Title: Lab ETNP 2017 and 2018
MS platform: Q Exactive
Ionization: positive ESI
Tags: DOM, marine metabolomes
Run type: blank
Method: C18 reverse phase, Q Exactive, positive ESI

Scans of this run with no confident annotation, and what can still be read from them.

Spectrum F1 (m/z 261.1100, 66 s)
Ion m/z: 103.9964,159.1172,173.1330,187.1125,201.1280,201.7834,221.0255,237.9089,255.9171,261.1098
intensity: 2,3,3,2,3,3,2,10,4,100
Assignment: Not annotated.

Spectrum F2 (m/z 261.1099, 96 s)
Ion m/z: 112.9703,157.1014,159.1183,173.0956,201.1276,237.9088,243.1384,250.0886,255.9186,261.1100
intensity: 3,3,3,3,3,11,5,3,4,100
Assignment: Tentative composition C13H18NaO4+. A better scan would help confirm this.

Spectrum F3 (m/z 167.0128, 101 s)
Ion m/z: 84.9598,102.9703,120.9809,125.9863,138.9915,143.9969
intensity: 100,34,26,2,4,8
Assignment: Reads as inorganic or metal-containing ion. (p = 0.80)

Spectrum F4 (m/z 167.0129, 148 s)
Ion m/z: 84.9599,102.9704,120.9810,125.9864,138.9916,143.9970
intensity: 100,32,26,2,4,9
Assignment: Reads as inorganic or metal-containing ion. (p = 0.80)

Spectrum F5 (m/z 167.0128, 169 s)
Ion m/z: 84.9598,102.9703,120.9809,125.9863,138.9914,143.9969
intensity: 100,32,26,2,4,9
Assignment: Reads as inorganic or metal-containing ion. (p = 0.80)

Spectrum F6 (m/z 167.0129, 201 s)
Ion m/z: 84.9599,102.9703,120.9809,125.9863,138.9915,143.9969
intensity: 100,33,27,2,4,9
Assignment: Reads as inorganic or metal-containing ion. (p = 0.80)

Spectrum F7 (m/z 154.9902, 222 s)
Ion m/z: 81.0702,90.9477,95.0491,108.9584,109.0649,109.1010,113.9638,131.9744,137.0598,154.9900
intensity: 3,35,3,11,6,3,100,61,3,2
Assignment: Probably not a sample metabolite as such: iron adduct ion, FeC4H7N2O+. (p = 0.92)

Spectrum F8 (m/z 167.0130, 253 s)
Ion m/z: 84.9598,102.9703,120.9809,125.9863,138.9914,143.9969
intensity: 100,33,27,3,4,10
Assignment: Reads as inorganic or metal-containing ion. (p = 0.80)

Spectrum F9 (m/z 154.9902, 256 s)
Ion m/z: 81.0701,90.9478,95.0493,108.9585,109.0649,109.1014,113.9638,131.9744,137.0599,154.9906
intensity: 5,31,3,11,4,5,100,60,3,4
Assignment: Probably not a sample metabolite as such: iron adduct ion, FeC4H7N2O+. (p = 0.92)

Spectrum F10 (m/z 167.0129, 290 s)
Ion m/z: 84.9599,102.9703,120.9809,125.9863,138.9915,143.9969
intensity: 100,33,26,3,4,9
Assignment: Reads as inorganic or metal-containing ion. (p = 0.80)

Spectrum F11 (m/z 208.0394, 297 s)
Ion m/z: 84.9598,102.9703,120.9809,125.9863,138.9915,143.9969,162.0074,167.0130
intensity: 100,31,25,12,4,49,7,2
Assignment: Probably not a sample metabolite as such: calcium adduct ion, CaC7H10N3O2+. (p = 0.80)

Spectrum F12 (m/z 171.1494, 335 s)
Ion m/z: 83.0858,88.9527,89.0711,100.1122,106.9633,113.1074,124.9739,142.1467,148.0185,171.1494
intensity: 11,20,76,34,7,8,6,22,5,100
ion: C6H11+ loss of C3H8N2O,-,C3H9N2O+ loss of C6H10,C6H14N+ loss of C3H5NO,-,C6H13N2+ loss of C3H6O,-,-,-,C9H19N2O+ (precursor)
Assignment: Likely formula C9H18N2O ([M+H]+, ion C9H19N2O+). (p = 0.89).
Possible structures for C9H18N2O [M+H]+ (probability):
  2-amino-N-cyclohexylpropanamide, CC(N)C(=O)NC1CCCCC1, p=0.08
  2-(methylamino)-N-(1-methylcyclopentyl)acetamide, CNCC(=O)NC1(C)CCCC1, p=0.04
  1-Cyclohexyl-3-ethylurea, CCNC(=O)NC1CCCCC1, p=0.04
  other, p=0.84

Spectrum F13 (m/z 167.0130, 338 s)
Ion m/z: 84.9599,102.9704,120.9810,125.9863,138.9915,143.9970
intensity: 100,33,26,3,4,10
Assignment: Reads as inorganic or metal-containing ion. (p = 0.80)

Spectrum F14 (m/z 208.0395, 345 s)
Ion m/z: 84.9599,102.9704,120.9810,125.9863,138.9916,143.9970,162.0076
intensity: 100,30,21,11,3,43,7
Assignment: Probably not a sample metabolite as such: calcium adduct ion, CaC7H10N3O2+. (p = 0.80)

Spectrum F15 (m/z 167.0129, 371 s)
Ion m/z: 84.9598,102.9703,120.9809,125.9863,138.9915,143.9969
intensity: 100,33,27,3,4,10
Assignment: Reads as inorganic or metal-containing ion. (p = 0.80)
